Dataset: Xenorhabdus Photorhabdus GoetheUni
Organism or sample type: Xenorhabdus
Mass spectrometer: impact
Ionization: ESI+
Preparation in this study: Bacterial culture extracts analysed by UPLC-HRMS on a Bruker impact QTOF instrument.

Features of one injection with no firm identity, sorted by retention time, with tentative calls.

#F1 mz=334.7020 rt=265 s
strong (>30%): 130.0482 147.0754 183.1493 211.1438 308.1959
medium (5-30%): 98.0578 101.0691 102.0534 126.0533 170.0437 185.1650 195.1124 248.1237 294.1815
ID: Low-mass fragments fit 130.0482 C5H8NO3+, 102.0534 C4H8NO2+, 101.0691 C4H9N2O+.

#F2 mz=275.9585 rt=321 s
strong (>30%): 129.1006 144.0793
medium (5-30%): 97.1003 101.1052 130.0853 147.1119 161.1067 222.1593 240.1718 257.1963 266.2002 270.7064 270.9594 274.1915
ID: No annotation.

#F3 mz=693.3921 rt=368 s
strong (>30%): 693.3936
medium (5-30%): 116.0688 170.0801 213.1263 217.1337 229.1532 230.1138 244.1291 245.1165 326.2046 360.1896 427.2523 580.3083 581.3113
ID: Low-mass fragments fit 170.0801 C8H12NO3+, 116.0688 C5H10NO2+.

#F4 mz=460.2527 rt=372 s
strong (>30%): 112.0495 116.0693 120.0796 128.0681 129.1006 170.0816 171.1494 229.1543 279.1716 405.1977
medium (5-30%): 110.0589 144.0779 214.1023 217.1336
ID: Low-mass fragments fit 120.0796 C8H10N+, 116.0693 C5H10NO2+. Often a marker: 120.0796 (phenylalanine immonium); isomers are possible.

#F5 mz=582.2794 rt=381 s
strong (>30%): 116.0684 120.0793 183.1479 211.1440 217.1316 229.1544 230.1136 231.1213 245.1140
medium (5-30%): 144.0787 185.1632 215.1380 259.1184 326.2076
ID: Low-mass fragments fit 144.0787 C10H10N+, 120.0793 C8H10N+. Often a marker: 120.0793 (phenylalanine immonium); isomers are possible.

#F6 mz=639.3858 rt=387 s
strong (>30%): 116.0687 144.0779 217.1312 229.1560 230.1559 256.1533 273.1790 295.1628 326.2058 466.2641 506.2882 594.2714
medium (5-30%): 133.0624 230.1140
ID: Low-mass fragments fit 116.0687 C5H10NO2+.

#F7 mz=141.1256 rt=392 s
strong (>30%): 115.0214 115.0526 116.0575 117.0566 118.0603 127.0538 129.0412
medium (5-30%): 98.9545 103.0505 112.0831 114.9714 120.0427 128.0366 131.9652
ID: Not annotated.

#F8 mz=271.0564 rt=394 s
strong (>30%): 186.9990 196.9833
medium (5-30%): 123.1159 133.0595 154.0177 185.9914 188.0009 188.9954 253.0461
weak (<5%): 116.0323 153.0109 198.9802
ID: Formula candidates: C8H16O8P+ (score 0.89, explains 48%). If right, neutral C8H15O8P, [M+H]+. If C8H16O8P+: main product ions: 253.0461 C8H14O7P+, 196.9833 C4H6O7P+, 186.9990 C3H8O7P+.
